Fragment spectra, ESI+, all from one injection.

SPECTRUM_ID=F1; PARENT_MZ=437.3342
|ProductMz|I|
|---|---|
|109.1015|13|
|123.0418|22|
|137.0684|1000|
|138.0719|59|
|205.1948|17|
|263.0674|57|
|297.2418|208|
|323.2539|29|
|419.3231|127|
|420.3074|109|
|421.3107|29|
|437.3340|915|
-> Unassigned. tR 795 s.

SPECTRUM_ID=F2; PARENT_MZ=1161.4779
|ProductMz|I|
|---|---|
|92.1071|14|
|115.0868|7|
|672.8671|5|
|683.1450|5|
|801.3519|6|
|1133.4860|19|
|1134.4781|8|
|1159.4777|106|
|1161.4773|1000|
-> Fragments with one fitting formula: 115.0868 C5H11N2O+. tR 795 s.

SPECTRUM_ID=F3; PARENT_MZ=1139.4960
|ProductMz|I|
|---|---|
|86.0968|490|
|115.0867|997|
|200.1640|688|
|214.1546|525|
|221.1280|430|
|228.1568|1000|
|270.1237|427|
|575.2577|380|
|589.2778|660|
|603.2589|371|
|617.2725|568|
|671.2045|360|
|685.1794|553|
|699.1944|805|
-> Fragments with one fitting formula: 115.0867 C5H11N2O+, 86.0968 C5H12N+. tR 796 s.

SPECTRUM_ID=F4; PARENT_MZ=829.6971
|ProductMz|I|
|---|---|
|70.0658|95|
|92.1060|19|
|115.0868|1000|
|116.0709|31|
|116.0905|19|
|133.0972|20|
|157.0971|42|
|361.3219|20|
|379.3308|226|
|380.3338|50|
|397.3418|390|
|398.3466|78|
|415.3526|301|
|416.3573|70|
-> Fragments with one fitting formula: 115.0868 C5H11N2O+, 70.0658 C4H8N+. tR 797 s.

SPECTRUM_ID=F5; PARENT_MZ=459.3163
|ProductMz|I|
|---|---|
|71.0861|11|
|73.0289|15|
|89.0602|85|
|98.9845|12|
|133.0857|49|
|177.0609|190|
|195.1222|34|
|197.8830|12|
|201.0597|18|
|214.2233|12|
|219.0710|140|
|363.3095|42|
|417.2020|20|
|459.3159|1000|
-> Fragments with one fitting formula: 89.0602 C4H9O2+, 73.0289 C3H5O2+, 71.0861 C5H11+. tR 798 s.

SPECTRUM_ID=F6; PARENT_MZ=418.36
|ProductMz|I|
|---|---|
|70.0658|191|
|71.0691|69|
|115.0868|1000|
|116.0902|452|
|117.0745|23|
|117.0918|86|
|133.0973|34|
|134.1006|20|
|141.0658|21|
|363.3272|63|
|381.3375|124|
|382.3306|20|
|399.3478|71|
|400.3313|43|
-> Fragments with one fitting formula: 115.0868 C5H11N2O+, 70.0658 C4H8N+. tR 799 s.

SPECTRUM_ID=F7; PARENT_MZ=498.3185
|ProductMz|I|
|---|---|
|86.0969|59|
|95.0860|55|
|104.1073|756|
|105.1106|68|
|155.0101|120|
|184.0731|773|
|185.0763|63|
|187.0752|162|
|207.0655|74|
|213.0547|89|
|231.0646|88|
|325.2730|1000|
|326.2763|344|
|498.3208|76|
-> Fragments with one fitting formula: 104.1073 C5H14NO+, 95.0860 C7H11+, 86.0969 C5H12N+. tR 799 s.

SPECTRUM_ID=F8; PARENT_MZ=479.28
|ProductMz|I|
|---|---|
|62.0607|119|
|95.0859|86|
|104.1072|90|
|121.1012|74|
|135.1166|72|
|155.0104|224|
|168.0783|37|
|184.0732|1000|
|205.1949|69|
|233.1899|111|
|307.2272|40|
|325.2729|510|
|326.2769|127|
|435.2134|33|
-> Fragments with one fitting formula: 121.1012 C9H13+, 104.1072 C5H14NO+, 95.0859 C7H11+, 62.0607 C2H8NO+. tR 804 s.

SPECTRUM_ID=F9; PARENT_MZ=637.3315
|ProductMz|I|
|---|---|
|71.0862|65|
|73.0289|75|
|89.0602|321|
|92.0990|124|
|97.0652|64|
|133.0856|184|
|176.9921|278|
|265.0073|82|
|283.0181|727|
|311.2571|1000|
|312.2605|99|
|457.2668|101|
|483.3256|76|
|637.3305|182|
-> Fragments with one fitting formula: 97.0652 C6H9O+, 89.0602 C4H9O2+, 73.0289 C3H5O2+, 71.0862 C5H11+. tR 805 s.

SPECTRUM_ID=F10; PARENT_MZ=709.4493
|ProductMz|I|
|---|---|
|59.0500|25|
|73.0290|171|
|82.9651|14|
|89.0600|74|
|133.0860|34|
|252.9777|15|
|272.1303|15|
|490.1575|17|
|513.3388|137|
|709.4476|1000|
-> Fragments with one fitting formula: 133.0860 C6H13O3+, 89.0600 C4H9O2+, 73.0290 C3H5O2+. tR 806 s.

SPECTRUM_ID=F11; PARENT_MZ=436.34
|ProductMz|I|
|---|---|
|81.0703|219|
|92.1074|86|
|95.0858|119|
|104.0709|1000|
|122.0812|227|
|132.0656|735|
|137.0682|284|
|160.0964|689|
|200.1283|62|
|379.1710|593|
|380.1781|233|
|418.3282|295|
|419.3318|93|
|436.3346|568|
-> Fragments with one fitting formula: 132.0656 C5H10NO3+, 122.0812 C4H12NO3+, 104.0709 C4H10NO2+, 95.0858 C7H11+, 81.0703 C6H9+. tR 809 s.

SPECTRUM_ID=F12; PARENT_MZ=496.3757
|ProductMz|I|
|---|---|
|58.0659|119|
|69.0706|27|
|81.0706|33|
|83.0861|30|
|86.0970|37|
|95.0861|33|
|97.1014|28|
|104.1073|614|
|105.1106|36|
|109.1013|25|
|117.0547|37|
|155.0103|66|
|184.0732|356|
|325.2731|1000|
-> Fragments with one fitting formula: 104.1073 C5H14NO+, 58.0659 C3H8N+. tR 810 s.

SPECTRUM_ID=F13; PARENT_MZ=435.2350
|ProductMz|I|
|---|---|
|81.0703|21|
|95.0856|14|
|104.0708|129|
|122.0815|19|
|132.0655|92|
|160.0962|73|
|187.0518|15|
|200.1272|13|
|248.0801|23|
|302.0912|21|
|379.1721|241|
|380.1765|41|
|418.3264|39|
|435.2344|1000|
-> Fragments with one fitting formula: 132.0655 C5H10NO3+, 122.0815 C4H12NO3+, 104.0708 C4H10NO2+, 95.0856 C7H11+, 81.0703 C6H9+. tR 810 s.

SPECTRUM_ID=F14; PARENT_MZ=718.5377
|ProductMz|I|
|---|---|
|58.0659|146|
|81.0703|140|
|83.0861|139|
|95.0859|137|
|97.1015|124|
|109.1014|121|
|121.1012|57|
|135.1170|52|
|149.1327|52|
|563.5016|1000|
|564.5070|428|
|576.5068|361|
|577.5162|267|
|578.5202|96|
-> Fragments with one fitting formula: 149.1327 C11H17+, 135.1170 C10H15+, 121.1012 C9H13+, 109.1014 C8H13+, 97.1015 C7H13+, 95.0859 C7H11+, 83.0861 C6H11+, 81.0703 C6H9+, 58.0659 C3H8N+. tR 811 s.

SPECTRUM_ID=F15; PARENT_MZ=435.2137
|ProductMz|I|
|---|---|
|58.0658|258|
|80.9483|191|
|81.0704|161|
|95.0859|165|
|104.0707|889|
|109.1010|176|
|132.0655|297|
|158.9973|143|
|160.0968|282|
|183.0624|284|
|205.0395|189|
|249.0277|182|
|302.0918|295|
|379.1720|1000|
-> Fragments with one fitting formula: 132.0655 C5H10NO3+, 109.1010 C8H13+, 104.0707 C4H10NO2+, 95.0859 C7H11+, 81.0704 C6H9+, 58.0658 C3H8N+. tR 812 s.

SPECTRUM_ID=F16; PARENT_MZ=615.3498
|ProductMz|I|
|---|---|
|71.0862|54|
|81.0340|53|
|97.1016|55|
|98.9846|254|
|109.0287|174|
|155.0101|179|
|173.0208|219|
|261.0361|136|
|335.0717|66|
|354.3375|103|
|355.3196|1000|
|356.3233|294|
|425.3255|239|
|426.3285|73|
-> Fragments with one fitting formula: 109.0287 C6H5O2+, 97.1016 C7H13+, 81.0340 C5H5O+, 71.0862 C5H11+. tR 814 s.

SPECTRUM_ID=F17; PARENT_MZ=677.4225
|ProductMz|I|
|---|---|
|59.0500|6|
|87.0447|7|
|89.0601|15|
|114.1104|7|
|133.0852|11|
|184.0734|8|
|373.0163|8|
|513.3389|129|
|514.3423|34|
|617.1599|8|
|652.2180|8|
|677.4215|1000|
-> Fragments with one fitting formula: 89.0601 C4H9O2+, 87.0447 C4H7O2+. tR 814 s.

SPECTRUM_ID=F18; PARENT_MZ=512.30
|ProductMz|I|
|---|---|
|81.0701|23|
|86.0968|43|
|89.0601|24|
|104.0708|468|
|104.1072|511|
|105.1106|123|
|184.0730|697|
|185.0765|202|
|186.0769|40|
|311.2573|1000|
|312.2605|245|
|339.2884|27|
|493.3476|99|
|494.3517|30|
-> Fragments with one fitting formula: 104.1072 C5H14NO+, 104.0708 C4H10NO2+. tR 816 s.

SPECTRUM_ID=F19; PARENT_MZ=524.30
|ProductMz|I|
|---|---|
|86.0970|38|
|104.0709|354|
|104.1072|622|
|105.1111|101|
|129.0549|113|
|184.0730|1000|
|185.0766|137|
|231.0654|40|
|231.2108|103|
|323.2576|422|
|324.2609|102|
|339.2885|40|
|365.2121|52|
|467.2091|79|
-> Fragments with one fitting formula: 129.0549 C6H9O3+, 104.1072 C5H14NO+, 104.0709 C4H10NO2+. tR 817 s.

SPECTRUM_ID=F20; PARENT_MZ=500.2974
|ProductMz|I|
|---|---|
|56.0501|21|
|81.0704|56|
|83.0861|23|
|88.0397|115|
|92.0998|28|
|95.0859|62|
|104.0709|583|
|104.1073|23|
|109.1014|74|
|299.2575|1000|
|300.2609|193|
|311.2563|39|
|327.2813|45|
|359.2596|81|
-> Fragments with one fitting formula: 109.1014 C8H13+, 104.0709 C4H10NO2+, 95.0859 C7H11+, 88.0397 C3H6NO2+, 81.0704 C6H9+. tR 818 s.

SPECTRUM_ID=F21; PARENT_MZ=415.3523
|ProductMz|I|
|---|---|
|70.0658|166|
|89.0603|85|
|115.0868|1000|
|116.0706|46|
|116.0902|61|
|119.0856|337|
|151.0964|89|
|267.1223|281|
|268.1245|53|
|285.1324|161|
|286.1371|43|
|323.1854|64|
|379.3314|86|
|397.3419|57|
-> Fragments with one fitting formula: 119.0856 C9H11+, 115.0868 C5H11N2O+, 89.0603 C4H9O2+, 70.0658 C4H8N+. tR 819 s.

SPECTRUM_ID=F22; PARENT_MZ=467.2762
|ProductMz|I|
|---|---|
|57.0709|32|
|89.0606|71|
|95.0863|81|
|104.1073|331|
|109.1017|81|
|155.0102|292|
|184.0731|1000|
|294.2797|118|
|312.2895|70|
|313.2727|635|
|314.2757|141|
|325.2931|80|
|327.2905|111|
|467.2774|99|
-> Fragments with one fitting formula: 109.1017 C8H13+, 104.1073 C5H14NO+, 95.0863 C7H11+, 89.0606 C4H9O2+. tR 819 s.

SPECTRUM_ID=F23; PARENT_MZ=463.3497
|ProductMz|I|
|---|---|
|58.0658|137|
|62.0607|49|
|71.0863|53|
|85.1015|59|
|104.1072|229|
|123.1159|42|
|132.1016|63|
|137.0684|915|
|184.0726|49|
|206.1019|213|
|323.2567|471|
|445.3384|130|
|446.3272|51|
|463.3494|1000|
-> Fragments with one fitting formula: 104.1072 C5H14NO+, 85.1015 C6H13+, 71.0863 C5H11+, 62.0607 C2H8NO+, 58.0658 C3H8N+. tR 819 s.

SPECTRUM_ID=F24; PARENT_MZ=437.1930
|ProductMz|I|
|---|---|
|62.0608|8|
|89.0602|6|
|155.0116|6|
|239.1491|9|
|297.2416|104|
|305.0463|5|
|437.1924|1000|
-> Fragments with one fitting formula: 89.0602 C4H9O2+, 62.0608 C2H8NO+. tR 820 s.

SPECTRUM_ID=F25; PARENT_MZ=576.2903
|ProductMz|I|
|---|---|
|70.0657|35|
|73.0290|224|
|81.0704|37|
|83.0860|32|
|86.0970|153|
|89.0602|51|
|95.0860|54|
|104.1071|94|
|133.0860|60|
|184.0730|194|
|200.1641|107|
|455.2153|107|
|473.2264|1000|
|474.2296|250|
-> Fragments with one fitting formula: 133.0860 C6H13O3+, 104.1071 C5H14NO+, 95.0860 C7H11+, 89.0602 C4H9O2+, 86.0970 C5H12N+, 73.0290 C3H5O2+. tR 821 s.

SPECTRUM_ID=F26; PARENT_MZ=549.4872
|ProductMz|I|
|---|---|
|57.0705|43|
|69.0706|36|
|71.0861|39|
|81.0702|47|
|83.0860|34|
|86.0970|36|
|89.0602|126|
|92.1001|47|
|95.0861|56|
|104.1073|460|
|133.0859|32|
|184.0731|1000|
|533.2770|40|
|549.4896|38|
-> Fragments with one fitting formula: 104.1073 C5H14NO+, 95.0861 C7H11+, 89.0602 C4H9O2+. tR 821 s.

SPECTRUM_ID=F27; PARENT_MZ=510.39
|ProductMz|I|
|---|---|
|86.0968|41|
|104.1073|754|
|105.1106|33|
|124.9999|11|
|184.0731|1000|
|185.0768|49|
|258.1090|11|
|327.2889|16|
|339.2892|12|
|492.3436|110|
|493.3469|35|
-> Fragments with one fitting formula: 104.1073 C5H14NO+. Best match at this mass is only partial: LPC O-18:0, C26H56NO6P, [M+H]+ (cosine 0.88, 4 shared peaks). tR 824 s.

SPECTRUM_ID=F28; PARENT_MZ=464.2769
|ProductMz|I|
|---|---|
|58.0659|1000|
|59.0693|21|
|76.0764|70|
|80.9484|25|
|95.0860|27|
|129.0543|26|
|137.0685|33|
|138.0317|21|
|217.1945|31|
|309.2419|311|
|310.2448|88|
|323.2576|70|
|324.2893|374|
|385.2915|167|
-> Fragments with one fitting formula: 76.0764 C3H10NO+, 58.0659 C3H8N+. tR 827 s.

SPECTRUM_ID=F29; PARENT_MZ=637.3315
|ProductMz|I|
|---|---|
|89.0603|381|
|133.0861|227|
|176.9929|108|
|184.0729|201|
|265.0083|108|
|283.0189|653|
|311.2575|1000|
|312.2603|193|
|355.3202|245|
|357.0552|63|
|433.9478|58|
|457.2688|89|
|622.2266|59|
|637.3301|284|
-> Fragments with one fitting formula: 133.0861 C6H13O3+, 89.0603 C4H9O2+. tR 830 s.

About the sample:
Organism or sample type: Theonella swinhoei
MS platform: Q Exactive
Preparation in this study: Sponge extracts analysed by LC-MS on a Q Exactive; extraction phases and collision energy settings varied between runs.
Study: Theonella swinhoei (white chemotype)
